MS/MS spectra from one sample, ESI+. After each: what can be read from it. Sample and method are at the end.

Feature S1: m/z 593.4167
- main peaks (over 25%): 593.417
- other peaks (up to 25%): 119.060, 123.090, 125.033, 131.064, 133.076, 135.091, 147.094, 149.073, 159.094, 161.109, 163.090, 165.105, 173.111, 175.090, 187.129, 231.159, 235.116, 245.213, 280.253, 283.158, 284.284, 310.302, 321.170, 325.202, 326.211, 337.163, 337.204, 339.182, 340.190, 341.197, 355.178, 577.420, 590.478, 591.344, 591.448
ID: By mass alone: 119.060 C7H7N2+. Retention 10.1 min.

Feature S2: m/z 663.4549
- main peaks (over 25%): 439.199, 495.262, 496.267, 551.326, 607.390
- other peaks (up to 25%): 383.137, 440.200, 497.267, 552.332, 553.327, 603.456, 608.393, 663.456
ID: Composition C42H64O4P+; not identified further. This scan alone may not settle the call. Retention 11.0 min.

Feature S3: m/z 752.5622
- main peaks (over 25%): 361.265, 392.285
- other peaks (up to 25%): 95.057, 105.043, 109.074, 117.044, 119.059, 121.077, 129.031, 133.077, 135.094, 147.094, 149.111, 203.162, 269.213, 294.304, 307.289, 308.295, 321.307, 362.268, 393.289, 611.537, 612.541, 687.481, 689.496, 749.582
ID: Composition C43H79NO7P+; not identified further. This scan alone may not settle the call. Confidence 0.95. Retention 12.2 min.
Annotated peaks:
- 129.031: C2H10O4P+

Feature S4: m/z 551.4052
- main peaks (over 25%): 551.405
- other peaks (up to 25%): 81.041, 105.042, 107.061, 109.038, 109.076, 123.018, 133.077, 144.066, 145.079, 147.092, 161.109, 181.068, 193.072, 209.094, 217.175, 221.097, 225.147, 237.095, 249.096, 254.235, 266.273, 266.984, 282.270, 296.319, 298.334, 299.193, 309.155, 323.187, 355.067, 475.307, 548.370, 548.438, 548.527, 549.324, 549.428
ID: By mass alone: 144.066 C6H10NO3+, 109.076 C6H9N2+. Retention 10.3 min.

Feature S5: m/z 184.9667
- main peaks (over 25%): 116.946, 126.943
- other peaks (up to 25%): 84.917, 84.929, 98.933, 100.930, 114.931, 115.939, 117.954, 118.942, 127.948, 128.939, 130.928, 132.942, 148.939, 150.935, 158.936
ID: Reads as inorganic or metal-containing ion. Confidence 0.80. Retention 12.3 min.

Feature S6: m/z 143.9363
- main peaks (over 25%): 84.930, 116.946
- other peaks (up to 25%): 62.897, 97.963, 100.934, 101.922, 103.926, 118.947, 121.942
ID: Reads as inorganic or metal-containing ion. Confidence 0.80. Retention 12.3 min.

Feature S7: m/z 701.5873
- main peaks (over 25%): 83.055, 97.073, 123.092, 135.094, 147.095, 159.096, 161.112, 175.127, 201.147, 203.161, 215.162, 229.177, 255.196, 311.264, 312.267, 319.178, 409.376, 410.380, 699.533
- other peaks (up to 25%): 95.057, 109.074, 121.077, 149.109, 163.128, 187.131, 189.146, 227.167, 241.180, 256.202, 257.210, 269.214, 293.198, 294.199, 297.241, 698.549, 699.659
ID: By mass alone: 123.092 C7H11N2+. Retention 10.7 min.

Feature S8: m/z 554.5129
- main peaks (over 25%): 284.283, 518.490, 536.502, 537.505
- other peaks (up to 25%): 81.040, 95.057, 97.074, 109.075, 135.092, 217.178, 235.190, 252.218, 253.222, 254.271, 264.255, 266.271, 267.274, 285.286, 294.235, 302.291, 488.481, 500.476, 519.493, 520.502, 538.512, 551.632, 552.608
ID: Neutral losses: H2O to 536.502, 2 H2O to 518.490. Retention 10.2 min.

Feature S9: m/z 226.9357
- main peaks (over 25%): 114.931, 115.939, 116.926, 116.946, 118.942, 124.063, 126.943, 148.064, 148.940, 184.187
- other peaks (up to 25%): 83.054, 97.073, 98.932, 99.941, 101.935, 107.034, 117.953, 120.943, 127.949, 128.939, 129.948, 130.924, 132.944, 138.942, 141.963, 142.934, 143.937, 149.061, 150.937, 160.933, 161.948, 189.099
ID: Reads as inorganic or metal-containing ion. Confidence 0.80. Retention 12.2 min.

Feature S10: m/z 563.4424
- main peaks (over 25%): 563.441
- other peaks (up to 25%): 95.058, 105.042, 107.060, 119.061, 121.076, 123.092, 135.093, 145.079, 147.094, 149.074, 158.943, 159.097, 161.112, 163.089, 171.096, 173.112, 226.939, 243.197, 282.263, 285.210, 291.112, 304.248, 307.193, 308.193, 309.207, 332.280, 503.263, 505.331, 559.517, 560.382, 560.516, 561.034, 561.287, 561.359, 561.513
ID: By mass alone: 123.092 C7H11N2+, 119.061 C7H7N2+, 107.060 C6H7N2+. Retention 11.5 min.

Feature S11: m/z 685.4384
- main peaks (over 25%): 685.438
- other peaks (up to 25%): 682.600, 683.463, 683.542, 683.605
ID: Ion formula probably C42H63NaO4P+. Another ion of the same compound would help confirm this. Retention 11.0 min.

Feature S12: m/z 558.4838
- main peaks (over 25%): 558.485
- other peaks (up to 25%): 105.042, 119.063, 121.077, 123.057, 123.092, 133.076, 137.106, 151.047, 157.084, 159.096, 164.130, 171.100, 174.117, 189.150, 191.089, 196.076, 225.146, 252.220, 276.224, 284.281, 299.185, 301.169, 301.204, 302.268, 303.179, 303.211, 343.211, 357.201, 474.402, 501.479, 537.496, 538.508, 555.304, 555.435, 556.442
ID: By mass alone: 123.092 C7H11N2+. Retention 10.3 min.

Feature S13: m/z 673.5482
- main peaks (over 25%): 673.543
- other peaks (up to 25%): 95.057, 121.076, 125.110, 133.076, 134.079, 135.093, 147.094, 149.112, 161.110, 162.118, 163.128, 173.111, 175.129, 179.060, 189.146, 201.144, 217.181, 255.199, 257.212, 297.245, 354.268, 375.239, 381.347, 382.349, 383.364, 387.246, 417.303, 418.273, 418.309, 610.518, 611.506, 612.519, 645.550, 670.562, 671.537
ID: No confident match or formula. Retention 10.5 min.

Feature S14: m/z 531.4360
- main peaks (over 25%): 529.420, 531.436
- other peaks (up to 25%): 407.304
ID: Tentative formulas, best first: C29H59N2O6+ (72% of fragment height). Retention 10.2 min.

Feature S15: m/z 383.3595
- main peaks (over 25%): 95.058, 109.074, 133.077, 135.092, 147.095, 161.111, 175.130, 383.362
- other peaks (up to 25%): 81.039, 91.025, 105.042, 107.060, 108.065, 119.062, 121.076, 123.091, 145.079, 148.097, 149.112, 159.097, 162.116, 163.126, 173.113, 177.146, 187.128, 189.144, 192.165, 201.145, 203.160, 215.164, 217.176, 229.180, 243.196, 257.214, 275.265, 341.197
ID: By mass alone: 123.091 C7H11N2+, 107.060 C6H7N2+. Retention 10.5 min.

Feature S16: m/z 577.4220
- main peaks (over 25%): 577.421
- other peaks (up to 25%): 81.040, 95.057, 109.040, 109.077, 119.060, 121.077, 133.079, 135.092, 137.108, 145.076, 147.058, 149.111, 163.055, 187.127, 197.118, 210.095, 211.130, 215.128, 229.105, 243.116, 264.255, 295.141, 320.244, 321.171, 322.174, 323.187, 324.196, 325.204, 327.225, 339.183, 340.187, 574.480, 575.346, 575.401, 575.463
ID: By mass alone: 163.055 C13H7+, 137.108 C8H13N2+, 135.092 C8H11N2+, 119.060 C7H7N2+, 109.077 C6H9N2+, 109.040 C5H5N2O+. Retention 10.5 min.

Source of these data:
Organism or sample type: Sarcophyton glaucum
Instrument: maXis
Material: soft coral crude extract
Setting: Neco Channel
Latitude and longitude as deposited: 7.21 N, 134.38 E
Extract: dichloromethane-methanol (1:1)
Method: C18 reverse phase, ESI positive, maXis
Strain: S. glaucum clade D
Title: Sarcophyton coral samples from Palau
MassIVE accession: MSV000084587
